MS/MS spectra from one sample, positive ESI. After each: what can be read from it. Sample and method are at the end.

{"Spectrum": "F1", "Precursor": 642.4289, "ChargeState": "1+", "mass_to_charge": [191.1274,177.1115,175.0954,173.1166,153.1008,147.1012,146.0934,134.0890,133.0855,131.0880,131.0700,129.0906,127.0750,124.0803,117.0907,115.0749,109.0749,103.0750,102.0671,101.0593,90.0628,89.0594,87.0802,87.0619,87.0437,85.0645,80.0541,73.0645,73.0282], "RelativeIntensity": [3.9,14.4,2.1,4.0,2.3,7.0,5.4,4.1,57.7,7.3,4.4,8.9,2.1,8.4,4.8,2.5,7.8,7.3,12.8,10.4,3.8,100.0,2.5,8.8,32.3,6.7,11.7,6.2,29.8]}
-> Fragments with one fitting formula: 133.0855 C6H13O3+, 101.0593 C5H9O2+, 89.0594 C4H9O2+, 87.0437 C4H7O2+, 73.0282 C3H5O2+. Often a marker: 133.0855 (polyethylene glycol unit), 89.0594 (polyethylene glycol unit); isomers are possible. Formula: undetermined. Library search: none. Eluted at 33.6 min.

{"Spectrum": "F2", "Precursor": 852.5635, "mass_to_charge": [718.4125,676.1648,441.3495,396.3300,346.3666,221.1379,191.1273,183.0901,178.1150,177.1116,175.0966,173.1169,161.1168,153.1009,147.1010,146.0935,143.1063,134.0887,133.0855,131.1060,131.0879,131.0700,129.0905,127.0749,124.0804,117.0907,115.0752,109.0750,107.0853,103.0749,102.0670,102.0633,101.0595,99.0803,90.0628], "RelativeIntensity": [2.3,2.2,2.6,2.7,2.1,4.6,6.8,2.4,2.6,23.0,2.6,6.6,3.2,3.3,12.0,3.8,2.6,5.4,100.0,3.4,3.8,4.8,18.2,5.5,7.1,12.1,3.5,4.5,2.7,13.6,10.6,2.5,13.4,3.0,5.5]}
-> Fragments with one fitting formula: 133.0855 C6H13O3+, 129.0905 C7H13O2+, 117.0907 C6H13O2+, 103.0749 C5H11O2+, 101.0595 C5H9O2+. Often a marker: 133.0855 (polyethylene glycol unit); isomers are possible. Formula: undetermined. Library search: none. Eluted at 33.5 min.

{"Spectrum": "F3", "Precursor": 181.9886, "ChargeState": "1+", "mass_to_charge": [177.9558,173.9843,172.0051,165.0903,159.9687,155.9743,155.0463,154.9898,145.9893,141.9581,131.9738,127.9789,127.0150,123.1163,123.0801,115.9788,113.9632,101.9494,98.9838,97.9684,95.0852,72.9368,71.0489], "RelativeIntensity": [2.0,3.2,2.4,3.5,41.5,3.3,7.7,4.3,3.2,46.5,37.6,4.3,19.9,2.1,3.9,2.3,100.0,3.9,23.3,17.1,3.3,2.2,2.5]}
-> Reads as inorganic or metal-containing ion. Eluted at 33.4 min.

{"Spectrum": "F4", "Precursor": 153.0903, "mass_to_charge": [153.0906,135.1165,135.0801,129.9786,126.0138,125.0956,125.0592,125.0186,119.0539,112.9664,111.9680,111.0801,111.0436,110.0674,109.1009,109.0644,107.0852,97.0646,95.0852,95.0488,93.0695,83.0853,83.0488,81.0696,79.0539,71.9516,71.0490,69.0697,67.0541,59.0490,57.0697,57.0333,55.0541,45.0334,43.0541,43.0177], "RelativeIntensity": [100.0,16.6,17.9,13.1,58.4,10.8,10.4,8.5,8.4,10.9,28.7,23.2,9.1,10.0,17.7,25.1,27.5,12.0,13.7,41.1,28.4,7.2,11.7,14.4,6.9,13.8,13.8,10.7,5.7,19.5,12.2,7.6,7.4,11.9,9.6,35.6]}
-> Mass differences fit H2O to 135.0801, C2H2O to 111.0801, CH2O2 to 107.0852, C2H4O2 to 93.0695. Ion C9H13O2+, likely [M+H]+ of C9H12O2; structure open. Eluted at 33.4 min.

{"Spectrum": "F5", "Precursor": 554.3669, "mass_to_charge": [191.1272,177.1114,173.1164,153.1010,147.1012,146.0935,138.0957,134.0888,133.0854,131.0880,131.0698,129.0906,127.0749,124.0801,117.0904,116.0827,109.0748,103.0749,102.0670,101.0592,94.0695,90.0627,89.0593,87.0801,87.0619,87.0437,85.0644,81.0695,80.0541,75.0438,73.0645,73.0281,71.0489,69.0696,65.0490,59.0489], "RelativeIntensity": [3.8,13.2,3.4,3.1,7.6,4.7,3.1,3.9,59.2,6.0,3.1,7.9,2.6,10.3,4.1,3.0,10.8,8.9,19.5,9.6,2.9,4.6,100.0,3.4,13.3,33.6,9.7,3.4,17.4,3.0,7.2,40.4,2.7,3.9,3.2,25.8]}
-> Main product ions: 103.0749 C5H11O2+, 101.0592 C5H9O2+, 87.0437 C4H7O2+, 85.0644 C5H9O+, 73.0281 C3H5O2+, 59.0489 C3H7O+. Best ion formula, uncertain: C30H52NO8+. Eluted at 33.4 min.

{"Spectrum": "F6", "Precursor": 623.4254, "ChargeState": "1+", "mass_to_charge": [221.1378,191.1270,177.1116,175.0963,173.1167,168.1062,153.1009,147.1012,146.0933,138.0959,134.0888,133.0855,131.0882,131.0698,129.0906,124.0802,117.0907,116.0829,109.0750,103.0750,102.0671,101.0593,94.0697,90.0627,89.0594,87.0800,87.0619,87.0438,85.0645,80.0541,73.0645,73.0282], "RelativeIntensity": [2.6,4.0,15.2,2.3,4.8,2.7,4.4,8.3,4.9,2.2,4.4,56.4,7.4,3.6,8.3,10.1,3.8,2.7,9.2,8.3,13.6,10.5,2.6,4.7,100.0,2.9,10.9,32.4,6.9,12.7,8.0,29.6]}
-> Fragments with one fitting formula: 133.0855 C6H13O3+, 101.0593 C5H9O2+, 89.0594 C4H9O2+, 87.0438 C4H7O2+, 73.0282 C3H5O2+. Often a marker: 133.0855 (polyethylene glycol unit), 89.0594 (polyethylene glycol unit); isomers are possible. Formula candidates: C34H59N2O8+ (76% of fragment height). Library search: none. Eluted at 33.5 min.

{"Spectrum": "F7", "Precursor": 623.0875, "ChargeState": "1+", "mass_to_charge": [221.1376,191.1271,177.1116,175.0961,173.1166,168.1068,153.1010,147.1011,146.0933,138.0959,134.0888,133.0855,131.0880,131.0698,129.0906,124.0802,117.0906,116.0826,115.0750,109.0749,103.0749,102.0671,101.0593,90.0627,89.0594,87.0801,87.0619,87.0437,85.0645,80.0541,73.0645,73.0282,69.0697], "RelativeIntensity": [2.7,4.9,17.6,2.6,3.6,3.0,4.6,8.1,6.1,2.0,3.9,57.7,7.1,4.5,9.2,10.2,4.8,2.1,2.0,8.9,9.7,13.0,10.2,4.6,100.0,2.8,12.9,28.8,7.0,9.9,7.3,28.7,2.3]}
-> Fragments with one fitting formula: 133.0855 C6H13O3+, 101.0593 C5H9O2+, 89.0594 C4H9O2+, 87.0437 C4H7O2+, 73.0282 C3H5O2+. Often a marker: 133.0855 (polyethylene glycol unit), 89.0594 (polyethylene glycol unit); isomers are possible. Formula candidates: C23H27O18S+ (83% of fragment height). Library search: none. Eluted at 33.5 min.

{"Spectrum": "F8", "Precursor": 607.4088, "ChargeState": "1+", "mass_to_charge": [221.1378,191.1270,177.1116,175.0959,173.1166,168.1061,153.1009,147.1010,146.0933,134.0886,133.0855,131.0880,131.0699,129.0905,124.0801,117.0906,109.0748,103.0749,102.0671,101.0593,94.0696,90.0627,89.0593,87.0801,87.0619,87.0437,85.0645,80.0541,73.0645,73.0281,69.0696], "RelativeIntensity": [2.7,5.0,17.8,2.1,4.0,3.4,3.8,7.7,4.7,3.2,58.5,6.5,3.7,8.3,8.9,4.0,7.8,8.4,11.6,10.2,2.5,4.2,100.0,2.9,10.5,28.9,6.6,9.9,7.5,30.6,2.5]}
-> Fragments with one fitting formula: 133.0855 C6H13O3+, 101.0593 C5H9O2+, 89.0593 C4H9O2+, 87.0437 C4H7O2+, 73.0281 C3H5O2+. Often a marker: 133.0855 (polyethylene glycol unit), 89.0593 (polyethylene glycol unit); isomers are possible. Formula: undetermined. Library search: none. Eluted at 33.4 min.

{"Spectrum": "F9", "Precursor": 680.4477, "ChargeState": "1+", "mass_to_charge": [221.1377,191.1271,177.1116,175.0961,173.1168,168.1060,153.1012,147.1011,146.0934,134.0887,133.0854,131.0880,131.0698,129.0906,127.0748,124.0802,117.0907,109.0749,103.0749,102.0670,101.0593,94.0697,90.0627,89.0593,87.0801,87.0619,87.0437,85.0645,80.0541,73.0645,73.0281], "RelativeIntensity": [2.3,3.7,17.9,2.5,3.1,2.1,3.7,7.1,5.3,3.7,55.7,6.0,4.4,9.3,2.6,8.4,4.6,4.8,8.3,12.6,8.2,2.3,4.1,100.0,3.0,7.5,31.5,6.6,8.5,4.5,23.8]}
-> Formula candidates: C34H67NO10P+ (82% of fragment height). If C34H67NO10P+: main product ions: 129.0906 C7H13O2+, 87.0437 C4H7O2+, 73.0281 C3H5O2+. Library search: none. Eluted at 33.5 min.

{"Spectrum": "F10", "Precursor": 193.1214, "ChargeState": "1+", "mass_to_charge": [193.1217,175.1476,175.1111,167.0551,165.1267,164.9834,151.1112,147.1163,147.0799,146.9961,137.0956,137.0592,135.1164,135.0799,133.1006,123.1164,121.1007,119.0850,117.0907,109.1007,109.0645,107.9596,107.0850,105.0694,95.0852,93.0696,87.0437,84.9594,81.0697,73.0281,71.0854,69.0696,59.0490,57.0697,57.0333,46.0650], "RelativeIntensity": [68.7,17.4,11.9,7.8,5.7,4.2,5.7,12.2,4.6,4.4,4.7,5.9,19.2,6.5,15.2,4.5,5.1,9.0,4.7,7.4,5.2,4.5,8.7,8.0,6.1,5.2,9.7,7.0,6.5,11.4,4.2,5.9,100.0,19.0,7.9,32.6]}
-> Mass differences fit H2O to 175.1111, CH2O2 to 147.1163, C2H4O2 to 133.1006. Assigned ions: 135.1164 C10H15+, 59.0490 C3H7O+, 57.0697 C4H9+. Ion C12H17O2+, likely [M+H]+ of C12H16O2; structure open. Eluted at 33.4 min.

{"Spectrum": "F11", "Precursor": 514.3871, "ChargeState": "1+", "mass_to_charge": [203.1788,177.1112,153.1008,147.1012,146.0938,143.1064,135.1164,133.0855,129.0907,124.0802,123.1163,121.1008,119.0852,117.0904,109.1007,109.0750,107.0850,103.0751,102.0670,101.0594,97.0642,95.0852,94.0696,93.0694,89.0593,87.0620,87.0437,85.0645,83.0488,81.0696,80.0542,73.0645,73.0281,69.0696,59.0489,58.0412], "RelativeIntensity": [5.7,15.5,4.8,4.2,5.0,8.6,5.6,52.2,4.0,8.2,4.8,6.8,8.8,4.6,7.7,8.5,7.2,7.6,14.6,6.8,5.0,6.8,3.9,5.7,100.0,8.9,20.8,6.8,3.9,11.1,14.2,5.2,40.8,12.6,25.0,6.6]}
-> Fragments with one fitting formula: 133.0855 C6H13O3+, 89.0593 C4H9O2+, 87.0437 C4H7O2+, 73.0281 C3H5O2+, 59.0489 C3H7O+. Often a marker: 133.0855 (polyethylene glycol unit), 89.0593 (polyethylene glycol unit); isomers are possible. Formula: undetermined. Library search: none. Eluted at 33.4 min.

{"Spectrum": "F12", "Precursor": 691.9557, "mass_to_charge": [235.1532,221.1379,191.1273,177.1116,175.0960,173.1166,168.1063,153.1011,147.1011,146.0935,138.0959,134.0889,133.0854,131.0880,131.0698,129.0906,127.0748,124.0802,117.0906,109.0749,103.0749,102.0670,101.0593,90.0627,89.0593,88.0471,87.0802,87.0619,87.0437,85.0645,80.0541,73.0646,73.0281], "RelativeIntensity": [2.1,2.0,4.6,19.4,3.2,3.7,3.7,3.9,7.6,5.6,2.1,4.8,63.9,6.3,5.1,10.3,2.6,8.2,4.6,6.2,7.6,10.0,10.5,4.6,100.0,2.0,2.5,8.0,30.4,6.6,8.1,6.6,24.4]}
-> Fragments with one fitting formula: 133.0854 C6H13O3+, 101.0593 C5H9O2+, 89.0593 C4H9O2+, 87.0437 C4H7O2+, 73.0281 C3H5O2+. Often a marker: 133.0854 (polyethylene glycol unit), 89.0593 (polyethylene glycol unit); isomers are possible. Formula: undetermined. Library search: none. Eluted at 33.4 min.

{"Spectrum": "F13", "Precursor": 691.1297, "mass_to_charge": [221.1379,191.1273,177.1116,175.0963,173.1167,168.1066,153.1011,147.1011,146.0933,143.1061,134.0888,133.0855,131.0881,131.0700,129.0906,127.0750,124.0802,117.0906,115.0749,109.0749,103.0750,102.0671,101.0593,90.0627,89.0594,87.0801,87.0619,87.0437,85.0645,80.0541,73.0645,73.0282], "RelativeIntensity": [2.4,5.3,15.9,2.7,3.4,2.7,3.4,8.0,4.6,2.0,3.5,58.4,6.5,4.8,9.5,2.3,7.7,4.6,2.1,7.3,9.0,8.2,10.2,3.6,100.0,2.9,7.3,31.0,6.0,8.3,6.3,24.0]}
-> Fragments with one fitting formula: 133.0855 C6H13O3+, 101.0593 C5H9O2+, 89.0594 C4H9O2+, 87.0437 C4H7O2+, 73.0282 C3H5O2+. Often a marker: 133.0855 (polyethylene glycol unit), 89.0594 (polyethylene glycol unit); isomers are possible. Formula candidates: C31H31O16S+ (85% of fragment height). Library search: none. Eluted at 33.5 min.

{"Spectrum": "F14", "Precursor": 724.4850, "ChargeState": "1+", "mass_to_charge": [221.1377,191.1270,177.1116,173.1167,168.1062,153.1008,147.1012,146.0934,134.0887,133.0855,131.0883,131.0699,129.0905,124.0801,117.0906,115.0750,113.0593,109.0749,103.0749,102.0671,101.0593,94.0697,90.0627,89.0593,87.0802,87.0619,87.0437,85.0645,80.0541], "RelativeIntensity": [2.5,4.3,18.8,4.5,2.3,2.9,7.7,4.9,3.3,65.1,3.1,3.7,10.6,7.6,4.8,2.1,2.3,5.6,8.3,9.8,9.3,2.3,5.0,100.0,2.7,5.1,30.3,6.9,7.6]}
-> Fragments with one fitting formula: 133.0855 C6H13O3+, 129.0905 C7H13O2+, 101.0593 C5H9O2+, 89.0593 C4H9O2+, 87.0437 C4H7O2+. Often a marker: 133.0855 (polyethylene glycol unit), 89.0593 (polyethylene glycol unit); isomers are possible. Formula candidates: C38H72NNaO8P+ (82% of fragment height). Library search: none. Eluted at 33.5 min.

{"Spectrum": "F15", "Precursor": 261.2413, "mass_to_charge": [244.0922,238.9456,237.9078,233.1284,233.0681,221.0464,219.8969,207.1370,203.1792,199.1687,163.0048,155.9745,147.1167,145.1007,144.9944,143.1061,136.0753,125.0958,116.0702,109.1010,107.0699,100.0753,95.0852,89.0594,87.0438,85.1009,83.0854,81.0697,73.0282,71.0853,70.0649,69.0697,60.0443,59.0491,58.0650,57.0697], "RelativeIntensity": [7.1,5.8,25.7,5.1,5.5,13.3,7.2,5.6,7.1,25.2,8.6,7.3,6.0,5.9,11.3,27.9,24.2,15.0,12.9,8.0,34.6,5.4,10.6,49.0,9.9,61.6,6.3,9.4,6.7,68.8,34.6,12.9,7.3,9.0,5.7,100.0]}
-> Fragments with one fitting formula: 107.0699 C4H11O3+, 89.0594 C4H9O2+, 85.1009 C6H13+, 71.0853 C5H11+, 57.0697 C4H9+. Often a marker: 89.0594 (polyethylene glycol unit); isomers are possible. Formula: undetermined. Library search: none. Eluted at 33.4 min.

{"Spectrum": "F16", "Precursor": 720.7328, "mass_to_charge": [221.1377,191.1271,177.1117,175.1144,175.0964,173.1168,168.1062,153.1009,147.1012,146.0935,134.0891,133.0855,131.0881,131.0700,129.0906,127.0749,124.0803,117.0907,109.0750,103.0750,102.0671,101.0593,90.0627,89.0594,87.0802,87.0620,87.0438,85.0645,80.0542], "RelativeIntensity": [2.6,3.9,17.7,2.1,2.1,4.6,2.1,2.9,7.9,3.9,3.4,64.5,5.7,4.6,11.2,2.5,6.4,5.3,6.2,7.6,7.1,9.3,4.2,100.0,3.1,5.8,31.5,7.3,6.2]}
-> Fragments with one fitting formula: 133.0855 C6H13O3+, 129.0906 C7H13O2+, 101.0593 C5H9O2+, 89.0594 C4H9O2+, 87.0438 C4H7O2+. Often a marker: 133.0855 (polyethylene glycol unit), 89.0594 (polyethylene glycol unit); isomers are possible. Formula: undetermined. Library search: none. Eluted at 33.5 min.

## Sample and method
Organism or sample type: Archangium primigenium
Acquired on: Orbitrap Fusion
Method: Orbitrap Fusion
Title: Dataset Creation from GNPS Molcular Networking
